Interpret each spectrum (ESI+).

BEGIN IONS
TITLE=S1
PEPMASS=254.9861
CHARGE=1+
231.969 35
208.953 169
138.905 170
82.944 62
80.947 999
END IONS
Reads as inorganic or metal-containing ion. (p = 0.80). Retention time: 34 s.

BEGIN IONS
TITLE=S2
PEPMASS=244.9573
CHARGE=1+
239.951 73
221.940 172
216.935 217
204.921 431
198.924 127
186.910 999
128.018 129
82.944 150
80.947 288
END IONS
Reads as inorganic or metal-containing ion. (p = 0.65). Retention time: 36 s.

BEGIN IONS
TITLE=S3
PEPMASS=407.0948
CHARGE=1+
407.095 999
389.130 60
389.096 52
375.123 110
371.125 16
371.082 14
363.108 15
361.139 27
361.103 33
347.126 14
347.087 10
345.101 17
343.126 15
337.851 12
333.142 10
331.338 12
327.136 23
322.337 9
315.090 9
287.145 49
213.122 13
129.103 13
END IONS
Precursor loses SO3 to 327.136. No formula scored well. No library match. Retention time: 83 s.

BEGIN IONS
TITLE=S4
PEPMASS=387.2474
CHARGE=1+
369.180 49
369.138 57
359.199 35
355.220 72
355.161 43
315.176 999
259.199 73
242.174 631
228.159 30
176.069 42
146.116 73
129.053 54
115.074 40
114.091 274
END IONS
Composition C19H35N2O6+; not identified further. This scan alone may not settle the call. Retention time: 318 s.

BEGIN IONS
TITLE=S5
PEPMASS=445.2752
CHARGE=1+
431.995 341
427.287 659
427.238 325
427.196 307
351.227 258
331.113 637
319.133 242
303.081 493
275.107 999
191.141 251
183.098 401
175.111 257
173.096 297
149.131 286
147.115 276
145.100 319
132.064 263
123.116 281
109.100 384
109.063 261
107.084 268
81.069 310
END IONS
Composition C21H42NaO8+; not identified further. Another ion of the same compound would help confirm this. Retention time: 480 s.

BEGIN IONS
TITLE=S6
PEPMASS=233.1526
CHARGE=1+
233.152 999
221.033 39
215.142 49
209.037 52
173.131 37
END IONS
Best ion formula, uncertain: C15H21O2+. Retention time: 538 s.

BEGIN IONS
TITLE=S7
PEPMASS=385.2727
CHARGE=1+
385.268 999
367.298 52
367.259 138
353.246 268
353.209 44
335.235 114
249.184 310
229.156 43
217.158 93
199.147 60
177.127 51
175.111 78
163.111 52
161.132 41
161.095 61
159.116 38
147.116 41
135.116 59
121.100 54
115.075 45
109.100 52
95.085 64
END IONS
Precursor loses CH4O to 353.246. Low-mass fragments fit 163.111 C11H15O+, 161.132 C12H17+, 159.116 C12H15+, 147.116 C11H15+, 135.116 C10H15+, 121.100 C9H13+, 115.075 C6H11O2+, 109.100 C8H13+, 95.085 C7H11+. No formula scored well. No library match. Retention time: 623 s.

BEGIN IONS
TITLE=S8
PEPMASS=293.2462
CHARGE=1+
293.247 999 precursor
275.179 85
273.032 85
261.220 265 C18H29O+ (CH4O lost)
243.209 193 C18H27+ (CH6O2 lost)
233.225 86 C17H29+ (C2H4O2 lost)
219.209 236 C16H27+ (C3H6O2 lost)
177.163 96 C13H21+ (C6H12O2 lost)
177.126 95 C12H17O+ (C7H16O lost)
163.111 102 C11H15O+ (C8H18O lost)
159.116 87 C12H15+ (C7H18O2 lost)
151.147 85 C11H19+ (C8H14O2 lost)
149.132 108 C11H17+ (C8H16O2 lost)
149.095 125 C10H13O+ (C9H20O lost)
137.132 170 C10H17+ (C9H16O2 lost)
135.116 123 C10H15+ (C9H18O2 lost)
123.116 173 C9H15+ (C10H18O2 lost)
121.100 144 C9H13+ (C10H20O2 lost)
109.100 254 C8H13+ (C11H20O2 lost)
107.085 97 C8H11+ (C11H22O2 lost)
95.085 289 C7H11+ (C12H22O2 lost)
81.069 220 C6H9+
END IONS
Tentatively the lipid FA 18:3 methyl ester (C19H32O2, [M+H]+). (p = 0.54). Retention time: 645 s.

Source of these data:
Source given for the study: environmental samples
Mass spectrometer: LTQ Orbitrap Elite
Study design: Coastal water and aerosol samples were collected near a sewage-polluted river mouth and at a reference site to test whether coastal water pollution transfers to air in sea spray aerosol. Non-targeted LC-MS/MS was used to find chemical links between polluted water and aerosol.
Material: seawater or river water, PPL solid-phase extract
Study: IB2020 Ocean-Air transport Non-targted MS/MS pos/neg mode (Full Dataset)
Keywords: Non-targted MS/MS, DOM, Aerosols, Anthropogenic pollution
